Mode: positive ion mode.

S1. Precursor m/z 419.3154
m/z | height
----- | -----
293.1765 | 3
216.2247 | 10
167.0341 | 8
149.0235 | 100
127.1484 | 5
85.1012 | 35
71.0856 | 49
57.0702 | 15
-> Ranked ion formulas (unconfirmed): C26H43O4+, score 0.90. Under C26H43O4+: peaks explained: 167.0341 C8H7O4+, 149.0235 C8H5O3+, 127.1484 C9H19+, 85.1012 C6H13+, 71.0856 C5H11+, 57.0702 C4H9+. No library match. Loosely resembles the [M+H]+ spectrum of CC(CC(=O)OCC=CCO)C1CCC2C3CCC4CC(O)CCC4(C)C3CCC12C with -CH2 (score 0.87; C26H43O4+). Observed at 31.1 min.

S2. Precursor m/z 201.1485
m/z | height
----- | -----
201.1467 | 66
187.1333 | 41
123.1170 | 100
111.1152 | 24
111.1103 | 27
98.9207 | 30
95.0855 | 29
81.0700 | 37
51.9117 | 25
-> C11H21O3+; most likely C11H20O3 as [M+H]+. No structure assigned. Confidence 0.85. Observed at 31.2 min.
Annotated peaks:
  81.0700: C6H9+
  95.0855: C7H11+
  123.1170: C9H15+ (loss of C2H6O3)
  187.1333: C10H19O3+ (loss of CH2)
  201.1467: C11H21O3+ precursor

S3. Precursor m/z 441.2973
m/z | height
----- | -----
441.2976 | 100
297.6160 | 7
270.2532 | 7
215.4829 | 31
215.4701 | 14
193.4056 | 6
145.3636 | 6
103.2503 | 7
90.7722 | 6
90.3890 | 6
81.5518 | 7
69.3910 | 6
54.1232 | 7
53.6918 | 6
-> The ion is C26H42NaO4+. Another ion of the same compound would help confirm this. Observed at 29.0 min.

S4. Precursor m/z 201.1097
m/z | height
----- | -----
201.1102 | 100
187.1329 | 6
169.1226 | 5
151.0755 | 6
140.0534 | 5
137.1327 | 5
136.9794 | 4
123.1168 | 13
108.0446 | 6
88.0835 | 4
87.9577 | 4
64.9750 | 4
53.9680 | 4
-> Best ion formula, uncertain: C8H18NaO4+. A better scan would help confirm this. Observed at 28.7 min.

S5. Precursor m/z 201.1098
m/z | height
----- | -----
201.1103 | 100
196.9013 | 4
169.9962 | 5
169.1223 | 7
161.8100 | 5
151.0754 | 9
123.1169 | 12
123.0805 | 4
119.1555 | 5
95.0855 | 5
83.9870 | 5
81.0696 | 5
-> Best ion formula, uncertain: C8H18NaO4+. A better scan would help confirm this. Observed at 30.1 min.

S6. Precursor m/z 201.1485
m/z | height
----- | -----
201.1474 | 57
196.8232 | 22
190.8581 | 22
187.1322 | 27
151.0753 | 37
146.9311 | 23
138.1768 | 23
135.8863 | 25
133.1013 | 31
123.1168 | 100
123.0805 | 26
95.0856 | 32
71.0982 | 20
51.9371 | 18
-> C11H21O3+; most likely C11H20O3 as [M+H]+. No structure assigned. Confidence 0.89. Observed at 28.7 min.
Annotated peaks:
  95.0856: C7H11+
  123.0805: C8H11O+ (loss of C3H10O2)
  123.1168: C9H15+ (loss of C2H6O3)
  133.1013: C10H13+ (loss of CH8O3)
  187.1322: C10H19O3+ (loss of CH2)
  201.1474: C11H21O3+ precursor

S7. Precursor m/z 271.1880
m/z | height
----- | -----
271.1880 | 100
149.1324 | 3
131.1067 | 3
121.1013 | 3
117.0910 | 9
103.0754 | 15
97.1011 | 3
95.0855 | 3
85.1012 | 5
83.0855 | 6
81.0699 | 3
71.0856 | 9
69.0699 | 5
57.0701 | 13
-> By mass alone: 131.1067 C7H15O2+, 117.0910 C6H13O2+, 103.0754 C5H11O2+, 85.1012 C6H13+, 71.0856 C5H11+, 69.0699 C5H9+, 57.0701 C4H9+. Ranked ion formulas (unconfirmed): C13H28NaO4+, score 0.16. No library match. Observed at 30.1 min.

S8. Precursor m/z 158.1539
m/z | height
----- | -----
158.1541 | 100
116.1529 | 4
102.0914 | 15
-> C9H20NO+; most likely C9H19NO as [M+H]+. No structure assigned. A better scan would help confirm this. Confidence 0.85. Observed at 29.6 min.
Annotated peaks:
  102.0914: C5H12NO+ (loss of C4H8)
  158.1541: C9H20NO+ precursor

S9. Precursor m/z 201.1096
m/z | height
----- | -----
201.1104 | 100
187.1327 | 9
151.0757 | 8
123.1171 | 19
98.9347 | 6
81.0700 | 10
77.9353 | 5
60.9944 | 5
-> Best ion formula, uncertain: C8H18NaO4+. The call may need more than this one scan. Observed at 31.6 min.

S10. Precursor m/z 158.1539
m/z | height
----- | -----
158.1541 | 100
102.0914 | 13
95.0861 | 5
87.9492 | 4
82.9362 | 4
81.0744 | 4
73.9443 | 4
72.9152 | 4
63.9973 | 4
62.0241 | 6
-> C9H20NO+; most likely C9H19NO as [M+H]+. No structure assigned. Observed at 30.6 min.

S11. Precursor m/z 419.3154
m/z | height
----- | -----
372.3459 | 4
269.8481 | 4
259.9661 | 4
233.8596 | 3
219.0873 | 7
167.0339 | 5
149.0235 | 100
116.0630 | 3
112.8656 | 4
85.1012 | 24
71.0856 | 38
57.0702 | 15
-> Ranked ion formulas (unconfirmed): C26H43O4+, score 0.81. Top candidate: [M+H]+ of C26H42O4. Under C26H43O4+: fragment formulas: 167.0339 C8H7O4+, 149.0235 C8H5O3+, 85.1012 C6H13+, 71.0856 C5H11+, 57.0702 C4H9+. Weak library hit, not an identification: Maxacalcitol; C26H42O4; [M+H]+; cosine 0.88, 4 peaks. Observed at 28.7 min.

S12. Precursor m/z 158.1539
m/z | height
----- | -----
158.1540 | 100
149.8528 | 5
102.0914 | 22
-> C9H20NO+; most likely C9H19NO as [M+H]+. No structure assigned. A better scan would help confirm this. Confidence 0.85. Observed at 31.7 min.
Annotated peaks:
  102.0914: C5H12NO+ (loss of C4H8)
  158.1540: C9H20NO+ precursor

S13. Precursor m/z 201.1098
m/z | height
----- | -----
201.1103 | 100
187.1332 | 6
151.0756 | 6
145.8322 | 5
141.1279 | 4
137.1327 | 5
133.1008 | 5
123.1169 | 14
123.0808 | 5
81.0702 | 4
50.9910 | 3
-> Best ion formula, uncertain: C8H18NaO4+. The call may need more than this one scan. Observed at 29.4 min.

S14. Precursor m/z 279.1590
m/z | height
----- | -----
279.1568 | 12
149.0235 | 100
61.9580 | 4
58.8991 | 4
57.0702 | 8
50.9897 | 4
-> C16H23O4+; most likely C16H22O4 as [M+H]+. No structure assigned. Likely class: Benzene and substituted derivatives. Confidence 0.85. Observed at 28.9 min.
Possible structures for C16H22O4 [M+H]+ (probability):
  Dibutyl phthalate, CCCCOC(=O)c1ccccc1C(=O)OCCCC: 30%
  Diisobutyl phthalate, CC(C)COC(=O)c1ccccc1C(=O)OCC(C)C: 21%
  MEHP, CCCCC(CC)COC(=O)c1ccccc1C(=O)O: 6%
  Octyl hydrogen phthalate, CCCCCCCCOC(=O)c1ccccc1C(=O)O: 5%
  other: 38%
Annotated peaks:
  57.0702: C4H9+
  149.0235: C8H5O3+
  279.1568: C16H23O4+ precursor

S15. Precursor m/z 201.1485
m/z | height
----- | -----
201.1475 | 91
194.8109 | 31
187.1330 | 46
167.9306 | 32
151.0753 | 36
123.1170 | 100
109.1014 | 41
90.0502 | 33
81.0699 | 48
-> C11H21O3+; most likely C11H20O3 as [M+H]+. No structure assigned. Confidence 0.78. Observed at 29.1 min.
Annotated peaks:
  81.0699: C6H9+
  109.1014: C8H13+ (loss of C3H8O3)
  123.1170: C9H15+ (loss of C2H6O3)
  187.1330: C10H19O3+ (loss of CH2)
  201.1475: C11H21O3+ precursor

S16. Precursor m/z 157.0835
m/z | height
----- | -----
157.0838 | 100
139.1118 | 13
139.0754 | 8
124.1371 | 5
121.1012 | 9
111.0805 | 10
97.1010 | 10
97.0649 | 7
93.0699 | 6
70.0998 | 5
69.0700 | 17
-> C6H14NaO3+; most likely C6H14O3 as [M+Na]+. No structure assigned. Observed at 29.0 min.

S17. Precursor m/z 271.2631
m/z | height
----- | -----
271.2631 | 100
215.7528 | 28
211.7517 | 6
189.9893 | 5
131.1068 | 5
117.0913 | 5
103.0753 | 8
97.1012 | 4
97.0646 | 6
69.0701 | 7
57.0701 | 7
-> C17H35O2+; most likely C17H34O2 as [M+H]+. No structure assigned. Confidence 0.86. Observed at 30.4 min.
Annotated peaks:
  57.0701: C4H9+
  69.0701: C5H9+
  97.0646: C6H9O+
  97.1012: C7H13+
  103.0753: C5H11O2+
  117.0913: C6H13O2+
  131.1068: C7H15O2+
  271.2631: C17H35O2+ precursor

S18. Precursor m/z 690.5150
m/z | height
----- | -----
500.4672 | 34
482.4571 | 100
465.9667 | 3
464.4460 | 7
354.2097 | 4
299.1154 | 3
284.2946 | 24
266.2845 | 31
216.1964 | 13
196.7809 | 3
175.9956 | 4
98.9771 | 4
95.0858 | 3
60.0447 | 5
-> Probably HexCer 31:1;O4, C37H71NO10, as [M+H]+. Confidence 0.79. Observed at 28.4 min.
Annotated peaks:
  60.0447: C2H6NO+
  216.1964: C12H26NO2+
  266.2845: C18H36N+
  284.2946: C18H38NO+
  464.4460: C30H58NO2+
  482.4571: C30H60NO3+
  500.4672: C30H62NO4+

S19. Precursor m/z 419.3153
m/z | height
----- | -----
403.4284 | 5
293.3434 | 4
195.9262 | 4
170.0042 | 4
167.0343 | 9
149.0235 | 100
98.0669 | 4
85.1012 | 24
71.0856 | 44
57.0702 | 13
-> Ranked ion formulas (unconfirmed): C26H43O4+, score 0.88. Under C26H43O4+: assigned ions: 167.0343 C8H7O4+, 149.0235 C8H5O3+, 85.1012 C6H13+, 71.0856 C5H11+, 57.0702 C4H9+. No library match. Observed at 29.7 min.

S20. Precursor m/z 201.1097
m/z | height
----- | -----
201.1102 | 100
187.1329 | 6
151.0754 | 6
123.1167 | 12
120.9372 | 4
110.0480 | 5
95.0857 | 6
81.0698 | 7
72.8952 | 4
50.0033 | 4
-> Best ion formula, uncertain: C8H18NaO4+. The call may need more than this one scan. Observed at 29.1 min.

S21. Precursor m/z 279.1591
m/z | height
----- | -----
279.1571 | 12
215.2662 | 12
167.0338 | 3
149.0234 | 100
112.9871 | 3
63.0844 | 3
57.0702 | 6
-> [M+H]+ of C16H22O4; a weak lead is MEHP, CCCCC(CC)COC(=O)c1ccccc1C(=O)O or something close to it. Likely class: Benzene and substituted derivatives. Confidence 0.65. Observed at 31.3 min.
Possible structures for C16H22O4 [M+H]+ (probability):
  MEHP, CCCCC(CC)COC(=O)c1ccccc1C(=O)O: 32%
  Octyl hydrogen phthalate, CCCCCCCCOC(=O)c1ccccc1C(=O)O: 4%
  other: 64%
Annotated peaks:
  57.0702: C4H9+
  149.0234: C8H5O3+
  279.1571: C16H23O4+ precursor

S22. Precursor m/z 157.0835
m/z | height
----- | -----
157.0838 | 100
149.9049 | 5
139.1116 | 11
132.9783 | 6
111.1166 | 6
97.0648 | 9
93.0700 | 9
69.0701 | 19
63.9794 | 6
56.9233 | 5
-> Best ion formula, uncertain: C6H14NaO3+. The call may need more than this one scan. Observed at 29.3 min.

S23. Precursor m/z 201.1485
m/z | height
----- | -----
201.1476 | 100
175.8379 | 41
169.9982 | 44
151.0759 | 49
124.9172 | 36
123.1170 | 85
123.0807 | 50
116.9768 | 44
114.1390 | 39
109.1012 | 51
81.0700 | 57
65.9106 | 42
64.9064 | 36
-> C11H21O3+; most likely C11H20O3 as [M+H]+. No structure assigned. Observed at 30.6 min.

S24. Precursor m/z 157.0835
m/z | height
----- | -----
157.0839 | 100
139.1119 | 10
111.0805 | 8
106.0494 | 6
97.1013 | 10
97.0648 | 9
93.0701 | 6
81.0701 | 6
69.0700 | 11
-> Best ion formula, uncertain: C6H14NaO3+. The call may need more than this one scan. Observed at 31.4 min.

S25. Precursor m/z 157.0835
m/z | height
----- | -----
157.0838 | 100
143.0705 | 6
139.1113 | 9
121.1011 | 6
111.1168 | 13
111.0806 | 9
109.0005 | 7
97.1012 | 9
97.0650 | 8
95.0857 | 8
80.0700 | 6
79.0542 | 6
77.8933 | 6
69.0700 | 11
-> Best ion formula, uncertain: C6H14NaO3+. A better scan would help confirm this. Observed at 30.0 min.

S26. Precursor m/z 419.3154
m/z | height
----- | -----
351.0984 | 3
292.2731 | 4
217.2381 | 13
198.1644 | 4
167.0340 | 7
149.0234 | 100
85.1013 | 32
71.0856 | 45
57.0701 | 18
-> Ranked ion formulas (unconfirmed): C26H43O4+, score 0.86. Under C26H43O4+: assigned ions: 167.0340 C8H7O4+, 149.0234 C8H5O3+, 85.1013 C6H13+, 71.0856 C5H11+, 57.0701 C4H9+. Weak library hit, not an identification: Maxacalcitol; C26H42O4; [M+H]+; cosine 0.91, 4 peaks. Observed at 30.4 min.

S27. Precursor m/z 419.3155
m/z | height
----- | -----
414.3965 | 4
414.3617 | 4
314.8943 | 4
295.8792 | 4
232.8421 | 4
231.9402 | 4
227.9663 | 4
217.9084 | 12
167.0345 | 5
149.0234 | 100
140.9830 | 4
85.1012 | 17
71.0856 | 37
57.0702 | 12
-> Ranked ion formulas (unconfirmed): C26H43O4+, score 0.74. Top candidate: [M+H]+ of C26H42O4. Under C26H43O4+: assigned ions: 167.0345 C8H7O4+, 149.0234 C8H5O3+, 85.1012 C6H13+, 71.0856 C5H11+, 57.0702 C4H9+. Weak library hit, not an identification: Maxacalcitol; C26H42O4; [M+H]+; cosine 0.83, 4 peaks. Observed at 29.3 min.

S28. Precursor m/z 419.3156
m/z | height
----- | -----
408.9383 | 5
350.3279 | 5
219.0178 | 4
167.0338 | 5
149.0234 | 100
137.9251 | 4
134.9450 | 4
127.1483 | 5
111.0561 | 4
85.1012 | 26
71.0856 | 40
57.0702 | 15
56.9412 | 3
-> Ranked ion formulas (unconfirmed): C26H43O4+, score 0.82. Under C26H43O4+: assigned ions: 167.0338 C8H7O4+, 149.0234 C8H5O3+, 127.1483 C9H19+, 85.1012 C6H13+, 71.0856 C5H11+, 57.0702 C4H9+. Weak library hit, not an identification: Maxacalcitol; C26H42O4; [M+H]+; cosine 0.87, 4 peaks. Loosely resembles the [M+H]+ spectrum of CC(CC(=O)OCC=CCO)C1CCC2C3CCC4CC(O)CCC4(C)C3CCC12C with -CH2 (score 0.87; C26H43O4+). Observed at 30.0 min.

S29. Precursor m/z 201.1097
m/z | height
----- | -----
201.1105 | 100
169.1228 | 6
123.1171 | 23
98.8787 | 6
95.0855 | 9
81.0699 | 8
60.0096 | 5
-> No confident formula. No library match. Observed at 30.5 min.

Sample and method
Source given for the study: environmental samples
Preparation in this study: PPL solid-phase extraction of DOM; reversed-phase LC-MS/MS, mostly positive mode, on Orbitrap instruments (Q Exactive, Q Exactive HF, LTQ Orbitrap Elite, ID-X).
Method: laboratory 24
Extract: PPL solid-phase extraction
Material: algae extract 5% in marine DOM
Dataset: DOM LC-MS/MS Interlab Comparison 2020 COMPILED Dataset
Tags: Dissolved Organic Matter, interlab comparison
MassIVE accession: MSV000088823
